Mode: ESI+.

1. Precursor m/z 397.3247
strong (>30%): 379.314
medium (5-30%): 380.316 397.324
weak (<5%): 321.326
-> Neutral losses: H2O to 379.314. Ranked ion formulas (unconfirmed): C23H45N2OS+, score 0.32. Elutes at 2.5 min.

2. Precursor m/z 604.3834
strong (>30%): 87.044 [C4H7O2+] 177.127 [C12H17O+ (piece *Cc1cc(C)c(O)c(C(C)(C)C)c1)] 207.102 [C12H15O3+] 263.164 [C16H23O3+ (piece *CCOC(=O)CCc1cc(C)c(O)c(C(C)(C)C)c1)]
medium (5-30%): 121.065 [C8H9O+] 163.075 [C10H11O2+] 219.138 [C14H19O2+ (piece *C(=O)CCc1cc(C)c(O)c(C(C)(C)C)c1)]
weak (<5%): 103.039 178.131 264.167
-> [M+NH4]+ of C34H50O8, probably Cc1cc(CCC(=O)OCCOCCOCCOC(=O)CCc2cc(C)c(O)c(C(C)(C)C)c2)cc(C(C)(C)C)c1O. Likely class: Benzene and substituted derivatives. Elutes at 2.6 min.
Candidates for C34H50O8 [M+NH4]+, with the chance of each: Cc1cc(CCC(=O)OCCOCCOCCOC(=O)CCc2cc(C)c(O)c(C(C)(C)C)c2)cc(C(C)(C)C)c1O (0.85); not listed (0.15)

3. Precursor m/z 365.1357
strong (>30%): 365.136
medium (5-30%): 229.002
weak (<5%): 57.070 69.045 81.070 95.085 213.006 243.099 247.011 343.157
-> Ion formula probably C20H22NaO5+. Elutes at 2.6 min.

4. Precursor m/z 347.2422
strong (>30%): 55.055 [C4H7+] 57.070 [C4H9+] 69.045 69.070 [C5H9+] 81.070 [C6H9+] 95.086 [C7H11+] 107.086 [C8H11+] 171.014 239.113 314.222
-> Ion formula probably C18H35O6+. Elutes at 2.6 min.

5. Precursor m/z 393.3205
strong (>30%): 57.070 [C4H9+] 89.060 133.086
medium (5-30%): 71.086 [C5H11+] 85.101 [C6H13+] 239.149 [C10H23O6+] 371.187
weak (<5%): 177.112 195.122 [C8H19O5+] 353.178
-> Likely 2-[2-[2-[2-(2-undecoxyethoxy)ethoxy]ethoxy]ethoxy]ethanol, CCCCCCCCCCCOCCOCCOCCOCCOCCO or a close isomer (C21H44O6, [M+H]+). Likely class: Organooxygen compounds. Elutes at 2.6 min.
Candidates for C21H44O6 [M+H]+, with the chance of each: 2-[2-[2-[2-(2-undecoxyethoxy)ethoxy]ethoxy]ethoxy]ethanol, CCCCCCCCCCCOCCOCCOCCOCCOCCO (0.70); not listed (0.30)

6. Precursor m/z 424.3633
strong (>30%): 57.070 [C4H9+] 89.060 133.086 239.149 [C10H23O6+]
medium (5-30%): 71.086 [C5H11+] 85.101 [C6H13+] 177.112 407.337 [C22H47O6+ loss of NH3]
weak (<5%): 151.097 [C6H15O4+] 195.122 [C8H19O5+]
-> [M+NH4]+ of C22H46O6; a weak lead is Laureth-5, CCCCCCCCCCCCOCCOCCOCCOCCOCCO or something close to it. Likely class: Organooxygen compounds. Elutes at 2.6 min.
Candidates for C22H46O6 [M+NH4]+, with the chance of each: Laureth-5, CCCCCCCCCCCCOCCOCCOCCOCCOCCO (0.69); CCCCCC(C)CCCCCOCCOCCOCCOCCOCCO (0.07); CCCCCCCCC(C)CCOCCOCCOCCOCCOCCO (0.06); CCCCCCC(C)CCCCOCCOCCOCCOCCOCCO (0.03); not listed (0.15)

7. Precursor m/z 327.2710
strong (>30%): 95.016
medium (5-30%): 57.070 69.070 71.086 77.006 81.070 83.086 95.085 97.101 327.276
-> Low-mass fragments fit 97.101 C7H13+, 95.085 C7H11+, 83.086 C6H11+, 81.070 C6H9+, 71.086 C5H11+, 69.070 C5H9+, 57.070 C4H9+. Elutes at 2.5 min.

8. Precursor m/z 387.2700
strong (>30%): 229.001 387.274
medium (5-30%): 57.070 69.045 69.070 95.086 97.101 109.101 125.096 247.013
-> Low-mass fragments fit 125.096 C8H13O+, 109.101 C8H13+, 97.101 C7H13+, 95.086 C7H11+, 69.070 C5H9+, 69.045 C3H5N2+, 57.070 C4H9+. Elutes at 2.5 min.

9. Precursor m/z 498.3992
strong (>30%): 171.014 [C3H7O8+] 191.107 [C12H15O2+]
medium (5-30%): 57.070 [C4H9+] 89.060 [C4H9O2+] 105.034 [C7H5O+] 133.086 [C6H13O3+] 153.003 [C3H5O7+] 155.020 [C3H7O7+] 163.134 [C8H19O3+] 239.113 [C9H19O7+]
-> Ion formula probably C25H56NO8+. This spectrum alone may not be enough to confirm it. Elutes at 2.6 min.
Candidates for C25H52O8 [M+NH4]+, with the chance of each: CCCCCCCCCCCOCCOCCOCCOCCOCCOCCOCCO (0.20); not listed (0.80)

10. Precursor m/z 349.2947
strong (>30%): 57.070 [C4H9+] 89.060 133.086
medium (5-30%): 71.086 [C5H11+] 85.101 [C6H13+] 107.070 [C4H11O3+] 151.097 [C6H15O4+] 177.112 195.123 [C8H19O5+]
weak (<5%): 97.101
-> Likely 2-[2-[2-(2-undecoxyethoxy)ethoxy]ethoxy]ethanol, CCCCCCCCCCCOCCOCCOCCOCCO or a close isomer (C19H40O5, [M+H]+). Likely class: Organooxygen compounds. Elutes at 2.6 min.
Candidates for C19H40O5 [M+H]+, with the chance of each: 2-[2-[2-(2-undecoxyethoxy)ethoxy]ethoxy]ethanol, CCCCCCCCCCCOCCOCCOCCOCCO (0.71); not listed (0.29)

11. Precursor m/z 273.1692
strong (>30%): 89.060 [C4H9O2+] 155.070 [C8H11O3+] 163.133 [C8H19O3+]
medium (5-30%): 55.055 [C4H7+] 57.070 [C4H9+] 83.049 [C5H7O+] 101.096 [C6H13O+] 107.070 [C4H11O3+] 111.044 [C6H7O2+] 157.086 [C8H13O3+]
-> Ion formula probably C14H25O5+. Elutes at 2.5 min.
Candidates for C14H26O6 [M+H-H2O]+, with the chance of each: 6-[2-(2-butoxyethoxy)ethoxy]-6-oxohexanoic acid, CCCCOCCOCCOC(=O)CCCCC(=O)O (0.14); not listed (0.86)

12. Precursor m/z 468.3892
strong (>30%): 71.086 [C5H11+] 89.060 133.086 283.175 [C12H27O7+]
medium (5-30%): 57.070 [C4H9+] 85.101 [C6H13+] 177.112 451.361 [C24H51O7+ loss of NH3]
weak (<5%): 69.070 [C5H9+] 450.235
-> [M+NH4]+ of C24H50O7; a weak lead is Hexaethylene glycol monododecyl ether, CCCCCCCCCCCCOCCOCCOCCOCCOCCOCCO or something close to it. Likely class: Organooxygen compounds. Elutes at 2.6 min.
Candidates for C24H50O7 [M+NH4]+, with the chance of each: Hexaethylene glycol monododecyl ether, CCCCCCCCCCCCOCCOCCOCCOCCOCCOCCO (0.57); not listed (0.43)

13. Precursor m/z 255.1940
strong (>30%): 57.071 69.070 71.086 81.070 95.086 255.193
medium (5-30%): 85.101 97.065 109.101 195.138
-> Ranked ion formulas (unconfirmed): C15H27O3+, score 0.89. Assuming C15H27O3+: assigned ions: 195.138 C12H19O2+, 109.101 C8H13+, 97.065 C6H9O+, 95.086 C7H11+, 85.101 C6H13+, 81.070 C6H9+, 71.086 C5H11+, 69.070 C5H9+, 57.071 C4H9+. Elutes at 2.4 min.

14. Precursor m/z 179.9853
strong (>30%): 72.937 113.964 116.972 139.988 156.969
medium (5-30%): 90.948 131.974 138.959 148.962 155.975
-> Likely iron adduct ion: FeC5H6N3O+. Elutes at 2.5 min.

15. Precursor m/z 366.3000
strong (>30%): 95.086 [C7H11+] 325.145 331.263 [C22H35O2+ loss of H2O + NH3] 343.157 349.273 [C22H37O3+ loss of NH3]
medium (5-30%): 57.070 [C4H9+] 67.055 [C5H7+] 69.045 81.070 [C6H9+] 83.086 [C6H11+]
-> Composition C22H40NO3+; not identified further. Elutes at 2.5 min.

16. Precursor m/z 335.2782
strong (>30%): 57.070 [C4H9+] 69.045 71.086 [C5H11+] 89.060 133.086
medium (5-30%): 81.070 [C6H9+] 85.101 [C6H13+] 95.086 [C7H11+] 109.101 [C8H13+] 195.123 [C8H19O5+]
-> [M+H]+ of C18H38O5; a weak lead is 2-[2-[2-(2-decoxyethoxy)ethoxy]ethoxy]ethanol, CCCCCCCCCCOCCOCCOCCOCCO or something close to it. Likely class: Organooxygen compounds. Elutes at 2.6 min.
Candidates for C18H38O5 [M+H]+, with the chance of each: 2-[2-[2-(2-decoxyethoxy)ethoxy]ethoxy]ethanol, CCCCCCCCCCOCCOCCOCCOCCO (0.63); not listed (0.37)

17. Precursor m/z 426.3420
strong (>30%): 71.086 [C5H11+] 89.060 [C4H9O2+] 133.086 [C6H13O3+]
medium (5-30%): 57.070 [C4H9+] 73.065 [C4H9O+] 85.101 [C6H13+] 177.112 [C8H17O4+] 215.201 [C13H27O2+] 283.175 [C12H27O7+] 409.315 [C21H45O7+ loss of NH3]
-> [M+NH4]+ of C21H44O7; a weak lead is CCCCCCCCCOCCOCCOCCOCCOCCOCCO or something close to it. Likely class: Organooxygen compounds. Elutes at 2.5 min.
Candidates for C21H44O7 [M+NH4]+, with the chance of each: CCCCCCCCCOCCOCCOCCOCCOCCOCCO (0.37); CC(C)CCCCCCOCCOCCOCCOCCOCCOCCO (in silico) (0.04); not listed (0.59)

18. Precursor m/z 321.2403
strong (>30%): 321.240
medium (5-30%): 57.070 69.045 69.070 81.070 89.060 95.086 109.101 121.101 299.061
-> Reads as siloxane background ion. A better scan would help confirm this. Elutes at 2.5 min.

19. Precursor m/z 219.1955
strong (>30%): 57.070 [C4H9+] 81.070 [C6H9+] 93.070 [C7H9+] 95.086 [C7H11+] 107.086 [C8H11+] 121.101 [C9H13+ loss of C3H14O3] 135.117 [C10H15+ loss of C2H12O3] 149.133 [C11H17+ loss of CH10O3] 163.148 169.034
-> Ion formula probably C12H27O3+. This spectrum alone may not be enough to confirm it. Elutes at 2.5 min.
Candidates for C12H26O3 [M+H]+, with the chance of each: 1-[2-(2-butoxyethoxy)ethoxy]butane, CCCCOCCOCCOCCCC (0.11); not listed (0.89)

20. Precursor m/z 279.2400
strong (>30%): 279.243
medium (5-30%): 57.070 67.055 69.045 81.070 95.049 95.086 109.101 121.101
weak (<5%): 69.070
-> Low-mass fragments fit 69.070 C5H9+, 69.045 C3H5N2+, 67.055 C5H7+, 57.070 C4H9+. Elutes at 2.4 min.

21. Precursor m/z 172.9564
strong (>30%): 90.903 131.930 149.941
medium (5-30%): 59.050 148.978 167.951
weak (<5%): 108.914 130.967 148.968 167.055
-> Reads as inorganic or metal-containing ion. Elutes at 2.4 min.

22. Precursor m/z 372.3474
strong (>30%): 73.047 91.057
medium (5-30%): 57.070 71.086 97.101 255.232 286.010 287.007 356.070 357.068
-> Ion formula probably C22H46NO3+. Much of the strong signal is not assigned to this ion. Elutes at 2.6 min.

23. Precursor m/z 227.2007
strong (>30%): 69.070 [C5H9+] 83.086 [C6H11+] 95.086 [C7H11+] 109.101 [C8H13+] 121.101 [C9H13+] 149.133 [C11H17+ loss of C3H10O2] 151.148 [C11H19+ loss of C3H8O2] 186.185 191.180 [C14H23+ loss of 2 H2O]
medium (5-30%): 123.117 [C9H15+]
-> Ion C14H27O2+, likely [M+H]+ of C14H26O2; structure open. Elutes at 2.5 min.

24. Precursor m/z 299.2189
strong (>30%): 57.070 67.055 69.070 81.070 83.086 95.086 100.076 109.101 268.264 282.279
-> Low-mass fragments fit 95.086 C7H11+, 83.086 C6H11+, 81.070 C6H9+, 69.070 C5H9+, 67.055 C5H7+, 57.070 C4H9+. Elutes at 2.5 min.

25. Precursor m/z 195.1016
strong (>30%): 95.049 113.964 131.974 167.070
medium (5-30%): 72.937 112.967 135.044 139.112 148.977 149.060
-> Ion C11H15O3+, likely [M+H]+ of C11H14O3; structure open. Much of the strong signal is not assigned to this ion. Elutes at 2.5 min.

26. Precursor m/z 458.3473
strong (>30%): 71.086 [C5H11+] 89.060 121.065 [C8H9O+] 133.086 165.091 [C10H13O2+] 315.180 [C16H27O6+]
medium (5-30%): 57.070 [C4H9+] 85.101 [C6H13+] 209.117 [C12H17O3+] 291.232
-> [M+NH4]+ of C25H44O6; a weak lead is CCCCCCCCCc1ccc(OCCOCCOCCOCCOCCO)cc1 or something close to it. Likely class: Benzene and substituted derivatives. Elutes at 2.6 min.
Candidates for C25H44O6 [M+NH4]+, with the chance of each: CCCCCCC(C)(C)c1ccc(OCCOCCOCCOCCOCCO)cc1 (0.28); CCCCCCCCCc1ccc(OCCOCCOCCOCCOCCO)cc1 (0.14); not listed (0.58)

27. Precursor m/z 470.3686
strong (>30%): 71.086 [C5H11+] 89.060 [C4H9O2+] 133.086 [C6H13O3+]
medium (5-30%): 57.070 [C4H9+] 85.101 [C6H13+] 171.014 [C3H7O8+] 177.112 [C8H17O4+] 379.314 451.354 453.344 [C23H49O8+ loss of NH3]
-> [M+NH4]+ of C23H48O8; a weak lead is CCCCCCCCCOCCOCCOCCOCCOCCOCCOCCO or something close to it. Likely class: Organooxygen compounds. Elutes at 2.5 min.
Candidates for C23H48O8 [M+NH4]+, with the chance of each: CCCCCCCCCOCCOCCOCCOCCOCCOCCOCCO (0.41); CCC(C)CCCCCOCCOCCOCCOCCOCCOCCOCCO (in silico) (0.03); CC(C)CCCCCCOCCOCCOCCOCCOCCOCCOCCO (in silico) (0.03); not listed (0.53)

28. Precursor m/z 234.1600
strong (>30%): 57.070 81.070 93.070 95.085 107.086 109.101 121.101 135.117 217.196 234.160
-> Low-mass fragments fit 135.117 C10H15+, 121.101 C9H13+, 109.101 C8H13+, 107.086 C8H11+, 95.085 C7H11+, 93.070 C7H9+, 81.070 C6H9+, 57.070 C4H9+. Ranked ion formulas (unconfirmed): C13H20N3O+, score 0.32. Elutes at 2.5 min.

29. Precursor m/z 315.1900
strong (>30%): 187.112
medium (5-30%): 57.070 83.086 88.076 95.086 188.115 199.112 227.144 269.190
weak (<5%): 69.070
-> Ranked ion formulas (unconfirmed): C15H27N2O5+, score 0.60. Top candidate: [M+H]+ of C15H26N2O5. Assuming C15H27N2O5+: fragments: 199.112 C14H15O+, 187.112 C13H15O+, 95.086 C7H11+, 88.076 C4H10NO+, 83.086 C6H11+, 69.070 C5H9+, 57.070 C4H9+. Elutes at 2.5 min.

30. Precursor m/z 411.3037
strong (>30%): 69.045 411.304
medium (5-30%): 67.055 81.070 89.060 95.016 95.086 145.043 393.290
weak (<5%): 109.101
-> Low-mass fragments fit 109.101 C8H13+, 95.086 C7H11+, 89.060 C4H9O2+, 81.070 C6H9+, 69.045 C3H5N2+, 67.055 C5H7+. Ranked ion formulas (unconfirmed): C23H43N2O2S+, score 0.34. Elutes at 2.4 min.

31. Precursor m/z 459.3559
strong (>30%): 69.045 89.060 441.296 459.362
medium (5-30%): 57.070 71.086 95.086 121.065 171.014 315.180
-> Low-mass fragments fit 121.065 C8H9O+, 95.086 C7H11+, 89.060 C4H9O2+, 71.086 C5H11+, 69.045 C3H5N2+, 57.070 C4H9+. Often a marker: 89.060 (polyethylene glycol unit); isomers are possible. Elutes at 2.5 min.

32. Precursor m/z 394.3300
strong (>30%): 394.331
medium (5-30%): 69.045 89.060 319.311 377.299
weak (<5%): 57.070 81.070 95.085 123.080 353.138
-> Low-mass fragments fit 95.085 C7H11+, 89.060 C4H9O2+, 81.070 C6H9+, 69.045 C3H5N2+, 57.070 C4H9+. Often a marker: 89.060 (polyethylene glycol unit); isomers are possible. Elutes at 2.5 min.

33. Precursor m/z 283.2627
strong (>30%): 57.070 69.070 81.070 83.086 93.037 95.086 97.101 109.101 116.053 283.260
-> Low-mass fragments fit 109.101 C8H13+, 97.101 C7H13+, 95.086 C7H11+, 83.086 C6H11+, 81.070 C6H9+, 69.070 C5H9+, 57.070 C4H9+. Elutes at 2.5 min.

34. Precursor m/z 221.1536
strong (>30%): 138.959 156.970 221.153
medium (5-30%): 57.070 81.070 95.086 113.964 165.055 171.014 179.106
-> Composition C14H21O2+; not identified further. Elutes at 2.5 min.

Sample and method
Acquired on: Q Exactive
Run type: blank
Method: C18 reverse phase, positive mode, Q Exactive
Project: ONR Primary - Rat - plasma
MassIVE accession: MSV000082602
